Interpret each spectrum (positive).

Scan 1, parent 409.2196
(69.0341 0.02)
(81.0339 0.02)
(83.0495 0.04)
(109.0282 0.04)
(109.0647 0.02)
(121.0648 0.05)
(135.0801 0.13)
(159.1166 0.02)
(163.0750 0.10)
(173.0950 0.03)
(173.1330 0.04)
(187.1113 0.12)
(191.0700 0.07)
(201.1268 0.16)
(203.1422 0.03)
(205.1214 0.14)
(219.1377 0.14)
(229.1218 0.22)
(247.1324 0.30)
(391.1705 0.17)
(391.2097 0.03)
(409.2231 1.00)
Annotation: Neutral losses: H2O to 391.2097. Small ions: 173.1330 C13H17+, 159.1166 C12H15+, 135.0801 C9H11O+, 121.0648 C8H9O+, 109.0647 C7H9O+, 109.0282 C6H5O2+, 83.0495 C5H7O+, 81.0339 C5H5O+, 69.0341 C4H5O+. RT 285 s.

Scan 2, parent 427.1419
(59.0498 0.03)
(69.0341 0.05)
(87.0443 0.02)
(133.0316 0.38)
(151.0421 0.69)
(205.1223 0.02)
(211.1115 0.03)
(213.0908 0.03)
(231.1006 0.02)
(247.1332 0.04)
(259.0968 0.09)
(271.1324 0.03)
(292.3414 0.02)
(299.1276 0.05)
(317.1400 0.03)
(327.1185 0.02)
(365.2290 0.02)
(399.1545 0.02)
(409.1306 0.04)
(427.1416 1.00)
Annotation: Ranked ion formulas (unconfirmed): C20H27O8S+ (75% of fragment height). Top candidate: [M+H]+ of C20H26O8S. If C20H27O8S+: assigned ions: 409.1306 C20H25O7S+, 299.1276 C18H19O4+, 271.1324 C17H19O3+, 259.0968 C15H15O4+, 247.1332 C15H19O3+, 213.0908 C14H13O2+, 151.0421 C5H11O3S+, 133.0316 C5H9O2S+, 69.0341 C4H5O+. RT 286 s.

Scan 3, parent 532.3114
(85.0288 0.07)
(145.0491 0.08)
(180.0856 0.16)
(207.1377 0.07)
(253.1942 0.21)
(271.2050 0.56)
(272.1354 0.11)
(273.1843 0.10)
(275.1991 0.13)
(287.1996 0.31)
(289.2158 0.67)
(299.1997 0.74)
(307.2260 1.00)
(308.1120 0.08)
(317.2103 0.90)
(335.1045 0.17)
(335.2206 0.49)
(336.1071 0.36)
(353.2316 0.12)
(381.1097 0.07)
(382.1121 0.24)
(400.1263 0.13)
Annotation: Likely formula C26H42O10 ([M+NH4]+, ion C26H46NO10+). RT 290 s.

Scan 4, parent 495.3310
(69.0706 0.05) [C5H9+]
(83.0859 0.07) [C6H11+]
(95.0858 0.11) [C7H11+]
(107.0858 0.06) [C8H11+]
(113.0961 0.20) [C7H13O+]
(121.1009 0.07) [C9H13+]
(127.1114 0.05) [C8H15O+]
(141.1271 0.10) [C9H17O+]
(157.1212 0.12)
(179.1429 0.42) [C12H19O+]
(191.1061 0.06) [C12H15O2+]
(211.1693 0.16) [C13H23O2+]
(249.1481 0.31) [C15H21O3+]
(265.1589 0.05) [C19H21O+]
(283.1688 0.09)
(301.1797 0.21)
(313.2145 0.05)
(371.2214 0.09)
(385.2377 0.09)
(423.2914 0.17)
(441.2994 0.37) [C28H41O4+ (3 H2O lost)]
(459.3099 1.00) [C28H43O5+ (2 H2O lost)]
Annotation: [M+H]+ of C28H46O7; a weak lead is Makisteron-A, CC(CC(O)C(C)(O)C1CCC2(O)C3=CC(=O)C4CC(O)C(O)CC4(C)C3CCC12C)C(C)(C)O or something close to it. Class: Steroids and steroid derivatives. RT 294 s.
Structure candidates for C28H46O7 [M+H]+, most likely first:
- Makisteron-A, CC(CC(O)C(C)(O)C1CCC2(O)C3=CC(=O)C4CC(O)C(O)CC4(C)C3CCC12C)C(C)(C)O 0.11
- makisterone B, CC(CO)C(C)CC(O)C(C)(O)C1CCC2(O)C3=CC(=O)C4CC(O)C(O)CC4(C)C3CCC12C 0.05
- Panuosterone, CC(C)C(C)(O)CC(O)C(C)(O)C1CCC2(O)C3=CC(=O)C4CC(O)C(O)CC4(C)C3CCC12C 0.05
- CC(CC(C)(C)O)C(O)C(C)(O)C1CCC2(O)C3=CC(=O)C4CC(O)C(O)CC4(C)C3CCC12C 0.03
- not listed 0.76

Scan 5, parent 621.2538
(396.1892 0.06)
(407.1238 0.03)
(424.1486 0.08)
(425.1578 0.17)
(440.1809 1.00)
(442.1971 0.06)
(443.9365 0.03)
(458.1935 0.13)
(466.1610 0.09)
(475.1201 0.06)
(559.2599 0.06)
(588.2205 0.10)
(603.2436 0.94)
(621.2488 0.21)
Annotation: Ion formula probably C31H41O13+. This ion alone may not settle the call. RT 294 s.

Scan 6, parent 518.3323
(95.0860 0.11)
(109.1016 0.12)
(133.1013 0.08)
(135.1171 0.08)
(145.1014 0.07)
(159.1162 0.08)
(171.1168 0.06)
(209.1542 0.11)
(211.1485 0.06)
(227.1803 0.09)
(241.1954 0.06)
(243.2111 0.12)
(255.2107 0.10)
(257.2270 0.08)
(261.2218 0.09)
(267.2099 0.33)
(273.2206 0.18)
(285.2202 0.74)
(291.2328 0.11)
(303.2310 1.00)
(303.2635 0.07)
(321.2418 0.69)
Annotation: Likely formula C26H44O9 ([M+NH4]+, ion C26H48NO9+). RT 295 s.

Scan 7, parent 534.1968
(93.0702 0.11) [C7H9+]
(107.0856 0.04)
(121.1012 0.22) [C9H13+]
(149.0959 0.13) [C10H13O+]
(206.0444 1.00) [C10H8NO4+]
(293.1372 0.05)
(516.1851 0.07)
Annotation: Ion formula probably C26H32NO11+. RT 299 s.

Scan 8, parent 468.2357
(86.0969 0.08) [C5H12N+]
(104.1072 0.71) [C5H14NO+]
(184.0731 1.00) [C5H15NO4P+]
(450.2239 0.09)
Annotation: Tentatively the lipid LPC 12:2;O2 (C20H38NO9P, [M+H]+). RT 302 s.

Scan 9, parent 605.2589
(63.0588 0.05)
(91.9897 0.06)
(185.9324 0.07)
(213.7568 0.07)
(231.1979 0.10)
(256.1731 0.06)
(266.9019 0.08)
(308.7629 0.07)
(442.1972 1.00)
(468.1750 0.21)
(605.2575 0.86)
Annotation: Ion formula probably C28H43O14+. The selected precursor is its M+2 isotope peak. RT 305 s.

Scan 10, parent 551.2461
(305.0047 0.06)
(353.1726 0.12) [C20H26NaO4+ (C6H14O7 lost)]
(371.1819 0.54)
(389.1932 0.49) [C20H30NaO6+ (C6H10O5 lost)]
(443.1425 0.07)
(533.2359 0.25) [C26H38NaO10+ (H2O lost)]
(551.2490 1.00) [precursor]
Annotation: Ion formula C26H40NaO11+; adduct and structure open. RT 306 s.

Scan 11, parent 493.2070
(267.1729 0.06)
(313.1796 0.04) [C20H25O3+ (C5H8O7 lost)]
(331.1535 1.00) [C19H23O5+ (C6H10O5 lost)]
(331.1896 0.11) [C20H27O4+ (C5H6O6 lost)]
Annotation: Ion formula probably C25H33O10+. A better scan would help confirm this. RT 308 s.

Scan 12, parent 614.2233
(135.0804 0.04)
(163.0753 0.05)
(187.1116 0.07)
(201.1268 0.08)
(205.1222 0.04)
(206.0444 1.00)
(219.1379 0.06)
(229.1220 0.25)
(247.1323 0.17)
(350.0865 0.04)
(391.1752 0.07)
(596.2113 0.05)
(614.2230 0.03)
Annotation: Ranked ion formulas (unconfirmed): C31H36NO12+ (84% of fragment height). Top candidate: [M+H]+ of C31H35NO12. If C31H36NO12+: main product ions: 596.2113 C31H34NO11+, 391.1752 C21H27O7+, 350.0865 C16H16NO8+, 247.1323 C15H19O3+, 229.1220 C15H17O2+, 219.1379 C14H19O2+, 206.0444 C10H8NO4+, 205.1222 C13H17O2+, 201.1268 C14H17O+, 187.1116 C13H15O+, 163.0753 C10H11O2+, 135.0804 C9H11O+. RT 313 s.

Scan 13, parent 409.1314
(61.0113 0.05) [C2H5S+]
(121.0318 1.00) [C4H9O2S+]
(225.1267 0.04)
(239.1062 0.08) [C16H15O2+ (C4H10O5S lost)]
(243.1010 0.08) [C15H15O3+ (C5H10O4S lost)]
(251.1059 0.04)
(253.1219 0.19) [C17H17O2+ (C3H8O5S lost)]
(254.1297 0.16) [C17H18O2+•]
(259.0961 0.11) [C15H15O4+ (C5H10O3S lost)]
(267.1011 0.13) [C17H15O3+ (C3H10O4S lost)]
(271.1321 0.07) [C17H19O3+ (C3H6O4S lost)]
(281.1166 0.08) [C18H17O3+ (C2H8O4S lost)]
(282.1245 0.39) [C18H18O3+•]
(283.1323 0.04) [C18H19O3+ (C2H6O4S lost)]
(289.1065 0.26) [C16H17O5+ (C4H8O2S lost)]
(299.1273 0.11) [C18H19O4+ (C2H6O3S lost)]
(310.1194 0.12) [C19H18O4+•]
(327.1218 0.09)
(328.1298 0.11) [C19H20O5+•]
(345.1140 0.11)
(391.1205 0.05) [C20H23O6S+ (H2O lost)]
(409.1309 0.51) [precursor]
Annotation: Likely formula C20H24O7S ([M+H]+, ion C20H25O7S+). RT 322 s.
Structure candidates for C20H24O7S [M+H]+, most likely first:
- SR-Podolactone D, C[S+]([O-])CC(C)(O)C1OC(=O)C=C2C3(C)CC=CC4(C)C(=O)OC(C43)C3OC231 0.20
- not listed 0.80

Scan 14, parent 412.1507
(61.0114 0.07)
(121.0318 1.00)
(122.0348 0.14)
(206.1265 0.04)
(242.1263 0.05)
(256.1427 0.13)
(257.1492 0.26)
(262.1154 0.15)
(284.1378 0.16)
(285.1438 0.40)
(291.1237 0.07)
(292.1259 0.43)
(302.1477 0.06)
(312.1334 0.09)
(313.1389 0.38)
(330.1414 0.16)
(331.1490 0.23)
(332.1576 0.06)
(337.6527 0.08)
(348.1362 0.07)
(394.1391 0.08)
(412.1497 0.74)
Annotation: Ion formula probably C20H27O7S+. The selected precursor is its M+1 isotope peak. RT 324 s.

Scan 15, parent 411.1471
(61.0113 0.05) [C2H5S+]
(109.1013 0.04)
(121.0318 1.00) [C4H9O2S+]
(205.1218 0.04)
(227.1077 0.04)
(245.1165 0.05) [C15H17O3+ (C5H10O4S lost)]
(255.1375 0.10) [C17H19O2+ (C3H8O5S lost)]
(256.1453 0.24) [C17H20O2+•]
(261.1116 0.14) [C15H17O4+ (C5H10O3S lost)]
(269.1166 0.04) [C17H17O3+ (C3H10O4S lost)]
(273.1479 0.04) [C17H21O3+ (C3H6O4S lost)]
(283.1319 0.09)
(284.1400 0.35) [C18H20O3+•]
(285.1480 0.04)
(291.1221 0.38) [C16H19O5+ (C4H8O2S lost)]
(301.1428 0.05) [C18H21O4+ (C2H6O3S lost)]
(312.1349 0.33) [C19H20O4+•]
(329.1381 0.13) [C19H21O5+ (CH6O2S lost)]
(330.1453 0.17)
(347.1293 0.08)
(393.1357 0.08) [C20H25O6S+ (H2O lost)]
(411.1463 0.62) [precursor]
Annotation: Likely formula C20H26O7S ([M+H]+, ion C20H27O7S+). RT 325 s.
Structure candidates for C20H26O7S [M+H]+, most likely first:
- C[S+]([O-])CC(C)(O)C1OC(=O)C=C2C3(C)CCCC4(C)C(=O)OC(C43)C3OC231 0.47
- not listed 0.53

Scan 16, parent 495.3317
(86.0044 0.04)
(107.0857 0.04)
(109.1016 0.03)
(223.0948 0.06)
(237.1117 0.06) [C13H17O4+]
(249.1109 0.10)
(337.6707 0.07)
(459.3126 0.17)
(477.3211 1.00) [C28H45O6+ (H2O lost)]
(495.3304 0.31) [precursor]
Annotation: Ion formula probably C28H47O7+. RT 327 s.

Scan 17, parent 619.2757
(382.2109 0.19) [C19H30N2O6+•]
(426.2016 0.61) [C23H28N3O5+ (C10H11NO3 lost)]
(426.2599 0.03)
(452.1820 0.07) [C24H26N3O6+ (C9H13NO2 lost)]
(456.2121 1.00) [C24H30N3O6+ (C9H9NO2 lost)]
(482.1905 0.12)
(589.2667 0.11) [C32H37N4O7+ (CH2O lost)]
(619.2686 0.30)
Annotation: Ion formula probably C33H39N4O8+. A better scan would help confirm this. RT 328 s.

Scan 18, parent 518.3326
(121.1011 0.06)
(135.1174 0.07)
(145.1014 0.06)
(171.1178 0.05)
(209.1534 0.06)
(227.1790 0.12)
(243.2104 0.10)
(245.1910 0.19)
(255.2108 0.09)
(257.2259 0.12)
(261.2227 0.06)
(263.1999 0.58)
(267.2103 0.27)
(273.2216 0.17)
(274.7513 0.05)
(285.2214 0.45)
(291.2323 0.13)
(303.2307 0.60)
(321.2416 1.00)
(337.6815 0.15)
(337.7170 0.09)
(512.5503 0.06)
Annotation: Ion formula probably C26H48NO9+. A better scan would help confirm this. RT 335 s.

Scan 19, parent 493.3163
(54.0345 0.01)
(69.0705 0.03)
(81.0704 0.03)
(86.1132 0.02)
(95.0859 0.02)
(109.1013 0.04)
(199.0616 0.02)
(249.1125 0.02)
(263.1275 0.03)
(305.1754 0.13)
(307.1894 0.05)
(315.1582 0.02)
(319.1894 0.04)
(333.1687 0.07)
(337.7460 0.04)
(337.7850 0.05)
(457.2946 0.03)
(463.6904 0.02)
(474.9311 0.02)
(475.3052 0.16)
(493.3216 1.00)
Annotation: Small ions: 109.1013 C8H13+, 95.0859 C7H11+, 81.0704 C6H9+. RT 348 s.

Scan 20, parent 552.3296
(86.0968 0.11) [C5H12N+]
(104.1072 0.85) [C5H14NO+]
(122.8531 0.03)
(155.9101 0.03)
(184.0730 1.00) [C5H15NO4P+]
(195.0041 0.03)
(246.2900 0.03)
(337.7525 0.07)
(368.9282 0.04)
(428.4677 0.04)
(534.3190 0.10) [C26H49NO8P+ (H2O lost)]
(552.3279 0.47) [precursor]
Annotation: Tentatively the lipid LPC 18:2;O2 (C26H50NO9P, [M+H]+). RT 374 s.

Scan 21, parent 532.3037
(86.0970 0.07) [C5H12N+]
(104.1072 0.98) [C5H14NO+]
(184.0730 1.00) [C5H15NO4P+]
(337.7471 0.03)
(514.2922 0.09) [C26H45NO7P+ (H2O lost)]
(532.3028 0.46) [precursor]
Annotation: Probably PC 18:3, C26H46NO8P, as [M+H]+. RT 376 s.

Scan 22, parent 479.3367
(199.0592 0.04)
(223.0958 0.04) [C12H15O4+]
(237.1112 0.08)
(249.1118 0.06) [C14H17O4+]
(305.1744 0.03)
(319.1899 0.04)
(443.3152 0.08) [C28H43O4+ (2 H2O lost)]
(461.3261 1.00) [C28H45O5+ (H2O lost)]
(479.3380 0.22) [precursor]
Annotation: Likely formula C28H46O6 ([M+H]+, ion C28H47O6+). RT 382 s.

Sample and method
Species: Podocarpus macrophyllus
Acquired on: Orbitrap Fusion
Setting: botanical garden, adult live plants
Material: stem
Project: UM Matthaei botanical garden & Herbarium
